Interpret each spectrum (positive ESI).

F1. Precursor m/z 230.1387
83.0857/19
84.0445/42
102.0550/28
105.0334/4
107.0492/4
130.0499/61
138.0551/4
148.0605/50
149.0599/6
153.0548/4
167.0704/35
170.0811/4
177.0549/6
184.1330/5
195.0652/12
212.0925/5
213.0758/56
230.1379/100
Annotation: Tentatively 2-(cyclohexylamino)pentanedioic acid, O=C(O)CCC(NC1CCCCC1)C(=O)O or a related isomer (C11H19NO4, [M+H]+). (p = 0.55). tR 1.9 min.
Ranked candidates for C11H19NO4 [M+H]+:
  2-(cyclohexylamino)pentanedioic acid, O=C(O)CCC(NC1CCCCC1)C(=O)O (18%)
  none of these (82%)
Assigned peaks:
  83.0857 C6H11+ loss of C5H9NO4
  84.0445 C4H6NO+ loss of C7H14O3
  102.0550 C4H8NO2+ loss of C7H12O2
  105.0334 C7H5O+ loss of C4H15NO3
  107.0492 C7H7O+ loss of C4H13NO3
  130.0499 C5H8NO3+ loss of C6H12O
  148.0605 C5H10NO4+ loss of C6H10
  149.0599 C9H9O2+ loss of C2H11NO2
  153.0548 C8H9O3+ loss of C3H11NO
  167.0704 C9H11O3+ loss of C2H9NO
  170.0811 C8H12NO3+ loss of C3H8O
  184.1330 C10H18NO2+ loss of CH2O2
  230.1379 precursor

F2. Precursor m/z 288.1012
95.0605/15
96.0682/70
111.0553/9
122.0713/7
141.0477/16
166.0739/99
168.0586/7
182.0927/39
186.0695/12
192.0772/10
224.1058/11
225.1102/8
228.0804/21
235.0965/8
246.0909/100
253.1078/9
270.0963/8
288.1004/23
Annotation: Ion C11H18N3O4S+, likely [M+H]+ of C11H17N3O4S; structure open. Likely class: Carboxylic acids and derivatives. (p = 0.87). tR 1.9 min.
Assigned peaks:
  95.0605 C5H7N2+ loss of C6H11NO4S
  111.0553 C5H7N2O+ loss of C6H11NO3S
  122.0713 C6H8N3+ loss of C5H10O4S
  141.0477 C6H9N2S+ loss of C5H9NO4
  166.0739 C8H10N2O2+•
  168.0586 C7H10N3S+ loss of C4H8O4
  182.0927 C8H12N3O2+ loss of C3H6O2S
  186.0695 C7H12N3OS+ loss of C4H6O3
  192.0772 C9H10N3O2+ loss of C2H8O2S
  228.0804 C9H14N3O2S+ loss of C2H4O2
  246.0909 C9H16N3O3S+ loss of C2H2O
  288.1004 precursor

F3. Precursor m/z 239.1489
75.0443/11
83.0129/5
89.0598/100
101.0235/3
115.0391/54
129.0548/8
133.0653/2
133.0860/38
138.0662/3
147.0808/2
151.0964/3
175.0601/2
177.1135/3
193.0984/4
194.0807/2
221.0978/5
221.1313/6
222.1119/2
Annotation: [M+H]+ of C10H22O6, probably pentaethylene glycol, OCCOCCOCCOCCOCCO. Likely class: Organooxygen compounds. (p = 0.84). tR 1.9 min.
Ranked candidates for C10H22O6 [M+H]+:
  pentaethylene glycol, OCCOCCOCCOCCOCCO (84%)
  none of these (16%)
Assigned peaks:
  75.0443 C3H7O2+ loss of C7H16O4
  83.0129 C4H3O2+ loss of C6H20O4
  89.0598 C4H9O2+ (piece *CCOCCO)
  115.0391 C5H7O3+ loss of C5H16O3
  129.0548 C6H9O3+ loss of C4H14O3
  133.0860 C6H13O3+ (piece *CCOCCOCCO)

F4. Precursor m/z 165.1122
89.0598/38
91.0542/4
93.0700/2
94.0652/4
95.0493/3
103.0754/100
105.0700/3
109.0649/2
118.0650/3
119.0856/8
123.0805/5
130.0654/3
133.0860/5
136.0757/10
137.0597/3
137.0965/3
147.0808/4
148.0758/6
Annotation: Tentatively Triethylene glycol monomethyl ether, COCCOCCOCCO or a related isomer (C7H16O4, [M+H]+). (p = 0.51). tR 2.0 min.
Ranked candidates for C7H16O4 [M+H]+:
  Triethylene glycol monomethyl ether, COCCOCCOCCO (10%)
  none of these (90%)
Assigned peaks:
  89.0598 C4H9O2+ loss of C3H8O2
  103.0754 C5H11O2+ loss of C2H6O2
  133.0860 C6H13O3+ loss of CH4O

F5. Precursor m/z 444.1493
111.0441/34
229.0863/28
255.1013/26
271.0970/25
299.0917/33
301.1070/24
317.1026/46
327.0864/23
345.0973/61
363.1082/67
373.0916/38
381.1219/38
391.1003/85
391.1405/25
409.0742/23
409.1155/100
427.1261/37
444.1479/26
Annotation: Ion C19H26NO11+, likely [M+NH4]+ of C19H22O11; structure open. (p = 0.97). tR 2.0 min.
Assigned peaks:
  111.0441 C6H7O2+
  229.0863 C14H13O3+
  255.1013 C16H15O3+ loss of C3H11NO8
  271.0970 C16H15O4+ loss of C3H11NO7
  299.0917 C17H15O5+ loss of C2H11NO6
  301.1070 C17H17O5+ loss of C2H9NO6
  317.1026 C17H17O6+ loss of C2H9NO5
  327.0864 C18H15O6+ loss of CH11NO5
  345.0973 C18H17O7+ loss of CH9NO4
  363.1082 C18H19O8+ loss of CH7NO3
  373.0916 C19H17O8+ loss of H9NO3
  444.1479 precursor

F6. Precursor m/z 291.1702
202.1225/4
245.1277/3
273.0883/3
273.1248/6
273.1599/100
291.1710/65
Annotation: Tentatively Procaterol, CCC(NC(C)C)C(O)c1ccc(O)c2nc(O)ccc12 or a related isomer (C16H22N2O3, [M+H]+). (p = 0.61). tR 2.0 min.
Ranked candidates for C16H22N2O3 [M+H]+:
  Procaterol, CCC(NC(C)C)C(O)c1ccc(O)c2nc(O)ccc12 (38%)
  CC1CC23NC4CCN2C(=O)CCC32C(CC(=O)C42)C1O (in silico) (3%)
  none of these (59%)
Assigned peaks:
  273.1599 C16H21N2O2+ loss of H2O
  291.1710 precursor

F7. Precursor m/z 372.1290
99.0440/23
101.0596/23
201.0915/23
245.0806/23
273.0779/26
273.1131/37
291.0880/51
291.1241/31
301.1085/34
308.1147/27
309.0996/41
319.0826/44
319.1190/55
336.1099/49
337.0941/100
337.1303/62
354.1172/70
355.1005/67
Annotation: Ion formula C16H22NO9+; adduct and structure open. A better scan would help confirm this. tR 2.0 min.

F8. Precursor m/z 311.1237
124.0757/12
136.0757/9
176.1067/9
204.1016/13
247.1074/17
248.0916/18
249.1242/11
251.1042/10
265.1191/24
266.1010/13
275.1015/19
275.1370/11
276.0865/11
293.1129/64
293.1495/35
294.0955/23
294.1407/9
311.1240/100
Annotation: Ion C14H19N2O6+, likely [M+H]+ of C14H18N2O6; structure open. (p = 0.86). tR 2.1 min.
Assigned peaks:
  124.0757 C7H10NO+ loss of C7H9NO5
  136.0757 C8H10NO+ loss of C6H9NO5
  176.1067 C11H14NO+ loss of C3H5NO5
  204.1016 C12H14NO2+ loss of C2H5NO4
  247.1074 C13H15N2O3+ loss of CH2O2 + H2O
  248.0916 C13H14NO4+ loss of CH5NO2
  249.1242 C13H17N2O3+ loss of CH2O3
  265.1191 C13H17N2O4+ loss of CH2O2
  276.0865 C14H14NO5+ loss of H2O + NH3
  293.1129 C14H17N2O5+ loss of H2O
  311.1240 precursor

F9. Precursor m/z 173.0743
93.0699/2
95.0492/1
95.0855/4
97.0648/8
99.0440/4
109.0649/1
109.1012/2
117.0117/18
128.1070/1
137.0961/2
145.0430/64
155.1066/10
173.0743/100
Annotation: Ion C7H13N2OS+, likely [M+H]+ of C7H12N2OS; structure open. (p = 0.76). tR 2.1 min.
Assigned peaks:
  95.0855 C7H11+ loss of H2N2OS
  97.0648 C6H9O+ loss of CH4N2S
  117.0117 C3H5N2OS+ loss of C4H8
  145.0430 C5H9N2OS+ loss of C2H4
  173.0743 precursor

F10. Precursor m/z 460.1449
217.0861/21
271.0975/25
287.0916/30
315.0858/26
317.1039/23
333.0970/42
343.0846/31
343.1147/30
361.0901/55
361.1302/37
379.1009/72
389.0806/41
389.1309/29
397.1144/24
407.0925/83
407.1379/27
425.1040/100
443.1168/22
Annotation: Ion formula C19H26NO12+; adduct and structure open. A better scan would help confirm this. tR 2.1 min.

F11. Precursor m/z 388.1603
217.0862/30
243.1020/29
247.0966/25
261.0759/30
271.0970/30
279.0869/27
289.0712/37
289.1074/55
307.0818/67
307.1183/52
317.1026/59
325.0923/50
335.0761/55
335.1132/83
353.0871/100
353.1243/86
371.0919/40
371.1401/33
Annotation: Ion C17H26NO9+, likely [M+NH4]+ of C17H22O9; structure open. (p = 0.98). tR 2.1 min.
Assigned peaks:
  243.1020 C15H15O3+ loss of C2H11NO6
  247.0966 C14H15O4+ loss of C3H11NO5
  261.0759 C14H13O5+ loss of C3H13NO4
  271.0970 C16H15O4+ loss of CH11NO5
  279.0869 C14H15O6+ loss of C3H11NO3
  289.0712 C15H13O6+ loss of C2H13NO3
  289.1074 C16H17O5+ loss of CH9NO4
  307.0818 C15H15O7+ loss of C2H11NO2
  307.1183 C16H19O6+ loss of CH7NO3
  317.1026 C17H17O6+ loss of H9NO3
  325.0923 C15H17O8+ loss of C2H9NO
  335.1132 C17H19O7+ loss of 2 H2O + NH3
  353.1243 C17H21O8+ loss of H2O + NH3

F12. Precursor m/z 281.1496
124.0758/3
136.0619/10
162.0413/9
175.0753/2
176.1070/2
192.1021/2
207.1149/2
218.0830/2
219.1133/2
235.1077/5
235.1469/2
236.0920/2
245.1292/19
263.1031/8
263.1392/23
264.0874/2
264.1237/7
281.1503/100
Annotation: Tentative composition C14H21N2O4+. (p = 0.57). tR 2.1 min.
Assigned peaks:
  124.0758 C7H10NO+ loss of C7H11NO3
  175.0753 C11H11O2+ loss of C3H10N2O2
  176.1070 C11H14NO+ loss of C3H7NO3
  192.1021 C11H14NO2+ loss of C3H7NO2
  219.1133 C12H15N2O2+ loss of C2H6O2
  235.1077 C12H15N2O3+ loss of C2H6O
  236.0920 C12H14NO4+ loss of C2H7N
  245.1292 C14H17N2O2+ loss of 2 H2O
  263.1392 C14H19N2O3+ loss of H2O
  264.1237 C14H18NO4+ loss of NH3
  281.1503 precursor

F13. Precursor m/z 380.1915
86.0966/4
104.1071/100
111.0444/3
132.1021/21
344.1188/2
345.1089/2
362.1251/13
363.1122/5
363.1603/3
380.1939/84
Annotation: Tentative composition C16H30NO9+. (p = 0.53). tR 2.1 min.
Ranked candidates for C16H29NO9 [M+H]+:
  CC(C(=O)O)=C(O)C(O)OC1CC(O)C(OCCCCCN)OC1CO (13%)
  none of these (87%)
Assigned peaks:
  104.1071 C5H14NO+
  132.1021 C6H14NO2+
  380.1939 precursor

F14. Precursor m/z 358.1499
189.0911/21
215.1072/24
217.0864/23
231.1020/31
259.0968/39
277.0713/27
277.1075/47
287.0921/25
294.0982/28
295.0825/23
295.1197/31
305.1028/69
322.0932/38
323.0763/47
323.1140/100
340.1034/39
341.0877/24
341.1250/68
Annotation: Ion formula C16H24NO8+; adduct and structure open. (p = 1.00). tR 2.3 min.
Assigned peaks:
  189.0911 C12H13O2+ loss of C4H11NO6
  215.1072 C14H15O2+ loss of C2H9NO6
  217.0864 C13H13O3+ loss of C3H11NO5
  231.1020 C14H15O3+ loss of C2H9NO5
  259.0968 C15H15O4+ loss of CH9NO4
  277.0713 C14H13O6+ loss of C2H11NO2
  277.1075 C15H17O5+ loss of CH7NO3
  287.0921 C16H15O5+ loss of H9NO3
  294.0982 C14H16NO6+ loss of C2H8O2
  305.1028 C16H17O6+ loss of 2 H2O + NH3

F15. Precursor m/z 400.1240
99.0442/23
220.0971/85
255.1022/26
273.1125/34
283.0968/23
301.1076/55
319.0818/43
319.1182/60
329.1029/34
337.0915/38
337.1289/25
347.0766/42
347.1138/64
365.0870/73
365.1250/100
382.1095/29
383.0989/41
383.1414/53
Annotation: Tentative composition C17H22NO10+. (p = 0.85). tR 2.3 min.
Assigned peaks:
  99.0442 C5H7O2+
  220.0971 C12H14NO3+ loss of C5H8O7
  255.1022 C16H15O3+ loss of CH7NO7
  273.1125 C16H17O4+ loss of CH5NO6
  319.0818 C16H15O7+ loss of CH7NO3
  337.0915 C16H17O8+ loss of CH5NO2
  347.0766 C17H15O8+ loss of 2 H2O + NH3
  365.0870 C17H17O9+ loss of H2O + NH3

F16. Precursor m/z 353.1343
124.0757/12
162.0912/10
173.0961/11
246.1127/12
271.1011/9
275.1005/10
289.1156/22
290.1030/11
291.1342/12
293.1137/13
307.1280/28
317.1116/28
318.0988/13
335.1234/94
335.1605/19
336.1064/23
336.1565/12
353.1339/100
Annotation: Tentative composition C16H21N2O7+. (p = 0.60). tR 2.4 min.
Assigned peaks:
  124.0757 C7H10NO+
  162.0912 C10H12NO+ loss of C6H9NO6
  173.0961 C12H13O+ loss of C4H8N2O6
  246.1127 C14H16NO3+ loss of C2H5NO4
  275.1005 C11H17NO7+•
  289.1156 C12H19NO7+•
  290.1030 C15H16NO5+ loss of CH5NO2
  291.1342 C15H19N2O4+ loss of CH2O3
  293.1137 C14H17N2O5+ loss of C2H4O2
  307.1280 C15H19N2O5+ loss of CH2O2
  335.1234 C16H19N2O6+ loss of H2O
  353.1339 precursor

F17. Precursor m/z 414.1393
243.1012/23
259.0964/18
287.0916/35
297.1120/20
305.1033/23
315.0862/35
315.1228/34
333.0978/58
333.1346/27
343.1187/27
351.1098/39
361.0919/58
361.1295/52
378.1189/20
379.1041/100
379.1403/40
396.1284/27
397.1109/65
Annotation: Ion formula C18H24NO10+; adduct and structure open. (p = 0.96). tR 2.4 min.
Assigned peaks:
  243.1012 C15H15O3+ loss of C3H9NO7
  259.0964 C15H15O4+ loss of C3H9NO6
  287.0916 C16H15O5+ loss of C2H9NO5
  315.0862 C17H15O6+ loss of CH9NO4
  333.0978 C17H17O7+ loss of CH7NO3
  361.0919 C18H17O8+ loss of 2 H2O + NH3
  378.1189 C18H20NO8+ loss of 2 H2O
  396.1284 C18H22NO9+ loss of H2O

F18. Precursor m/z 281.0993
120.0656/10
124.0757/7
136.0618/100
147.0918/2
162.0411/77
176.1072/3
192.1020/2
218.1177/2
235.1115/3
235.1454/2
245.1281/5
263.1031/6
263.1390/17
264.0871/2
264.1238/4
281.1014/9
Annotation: Tentatively 3-hydroxy-2-(7H-purin-6-ylcarbamoylamino)butanoic acid, CC(O)C(NC(=O)Nc1ncnc2nc[nH]c12)C(=O)O (C10H12N6O4, [M+H]+). (p = 0.63). tR 2.4 min.
Ranked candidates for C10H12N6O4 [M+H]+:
  3-hydroxy-2-(7H-purin-6-ylcarbamoylamino)butanoic acid, CC(O)C(NC(=O)Nc1ncnc2nc[nH]c12)C(=O)O (63%)
  none of these (37%)
Assigned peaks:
  120.0656 C4H10NO3+ loss of C6H3N5O
  124.0757 C7H10NO+ loss of C3H3N5O3
  136.0618 C5H6N5+ loss of C5H7NO4
  162.0411 C6H4N5O+ loss of C4H9NO3
  281.1014 precursor

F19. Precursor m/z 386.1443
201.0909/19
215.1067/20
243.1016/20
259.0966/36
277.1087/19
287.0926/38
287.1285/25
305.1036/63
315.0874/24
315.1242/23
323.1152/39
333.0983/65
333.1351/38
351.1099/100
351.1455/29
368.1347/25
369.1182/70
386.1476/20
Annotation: Ion formula C17H24NO9+; adduct and structure open. tR 2.5 min.

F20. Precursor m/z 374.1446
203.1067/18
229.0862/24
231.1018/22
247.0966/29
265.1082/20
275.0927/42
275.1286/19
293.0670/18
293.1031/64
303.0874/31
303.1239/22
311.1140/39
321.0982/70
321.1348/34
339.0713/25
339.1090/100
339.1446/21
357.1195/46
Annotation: Ion C16H24NO9+, likely [M+NH4]+ of C16H20O9; structure open. tR 2.5 min.

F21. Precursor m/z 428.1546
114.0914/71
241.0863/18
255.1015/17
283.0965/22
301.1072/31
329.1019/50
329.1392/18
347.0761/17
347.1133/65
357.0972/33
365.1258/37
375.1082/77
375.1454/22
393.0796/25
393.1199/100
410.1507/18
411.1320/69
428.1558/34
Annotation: Ion formula C19H26NO10+; adduct and structure open. (p = 0.99). tR 2.5 min.
Assigned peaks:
  255.1015 C16H15O3+ loss of C3H11NO7
  283.0965 C17H15O4+ loss of C2H11NO6
  301.1072 C17H17O5+ loss of C2H9NO5
  329.1019 C18H17O6+ loss of CH9NO4
  347.0761 C17H15O8+ loss of C2H11NO2
  347.1133 C18H19O7+ loss of CH7NO3
  357.0972 C19H17O7+ loss of H9NO3
  375.1082 C19H19O8+ loss of 2 H2O + NH3
  428.1558 precursor

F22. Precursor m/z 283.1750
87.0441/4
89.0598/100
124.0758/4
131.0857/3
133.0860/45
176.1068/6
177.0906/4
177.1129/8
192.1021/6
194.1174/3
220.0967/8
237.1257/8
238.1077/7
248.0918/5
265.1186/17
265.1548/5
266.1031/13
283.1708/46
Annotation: Tentatively Hexaethylene glycol, OCCOCCOCCOCCOCCOCCO (C12H26O7, [M+H]+). A better scan would help confirm this. (p = 0.52). tR 2.6 min.
Ranked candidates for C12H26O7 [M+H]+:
  Hexaethylene glycol, OCCOCCOCCOCCOCCOCCO (52%)
  COC(COCCOCCOCCOCCO)OC (3%)
  none of these (45%)
Assigned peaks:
  89.0598 C4H9O2+ loss of C8H18O5
  133.0860 C6H13O3+ loss of C6H14O4
  177.1129 C8H17O4+ loss of C4H10O3

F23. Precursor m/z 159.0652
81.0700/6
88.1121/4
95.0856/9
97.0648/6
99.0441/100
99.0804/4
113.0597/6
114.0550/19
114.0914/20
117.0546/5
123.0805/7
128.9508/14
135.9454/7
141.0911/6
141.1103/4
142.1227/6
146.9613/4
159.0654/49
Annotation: Tentative composition C7H11O4+. (p = 0.51). tR 2.6 min.
Assigned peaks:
  81.0700 C6H9+ loss of CH2O4
  97.0648 C6H9O+ loss of CH2O3
  99.0441 C5H7O2+ loss of C2H4O2
  113.0597 C6H9O2+ loss of CH2O2
  117.0546 C5H9O3+ loss of C2H2O
  159.0654 precursor

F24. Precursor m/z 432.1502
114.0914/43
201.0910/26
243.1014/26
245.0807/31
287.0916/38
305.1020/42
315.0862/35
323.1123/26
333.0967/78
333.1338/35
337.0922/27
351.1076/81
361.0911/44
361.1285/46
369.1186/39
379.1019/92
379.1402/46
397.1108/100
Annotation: Ion formula C18H26NO11+; adduct and structure open. (p = 0.95). tR 2.6 min.
Assigned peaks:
  201.0910 C13H13O2+
  243.1014 C15H15O3+ loss of C3H11NO8
  287.0916 C16H15O5+ loss of C2H11NO6
  305.1020 C16H17O6+ loss of C2H9NO5
  315.0862 C17H15O6+ loss of CH11NO5
  323.1123 C16H19O7+ loss of C2H7NO4
  333.0967 C17H17O7+ loss of CH9NO4
  337.0922 C16H17O8+ loss of C2H9NO3
  351.1076 C17H19O8+ loss of CH7NO3
  361.0911 C18H17O8+ loss of H9NO3
  369.1186 C17H21O9+ loss of CH5NO2
  379.1019 C18H19O9+ loss of 2 H2O + NH3

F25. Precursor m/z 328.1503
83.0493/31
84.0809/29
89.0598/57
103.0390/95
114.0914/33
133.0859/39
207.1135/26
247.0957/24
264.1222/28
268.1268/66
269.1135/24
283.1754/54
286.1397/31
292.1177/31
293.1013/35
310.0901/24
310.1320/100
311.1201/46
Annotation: Losses from the precursor: C2H2O to 286.1397. Fragments with one fitting formula: 133.0859 C6H13O3+, 114.0914 C6H12NO+, 103.0390 C4H7O3+, 89.0598 C4H9O2+, 84.0809 C5H10N+, 83.0493 C5H7O+. Possible markers: 133.0859 (polyethylene glycol unit), 89.0598 (polyethylene glycol unit), 84.0809 (lysine or pipecolate immonium). tR 2.6 min.

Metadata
Source given for the study: environmental samples
Acquired on: Q Exactive
Study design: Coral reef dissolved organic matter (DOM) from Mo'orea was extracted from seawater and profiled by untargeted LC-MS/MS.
Material: seawater DOM (PPL extract)
Setting: coral reef, Mo'orea
Method: Q Exactive LC-MS/MS, PPL extract
Data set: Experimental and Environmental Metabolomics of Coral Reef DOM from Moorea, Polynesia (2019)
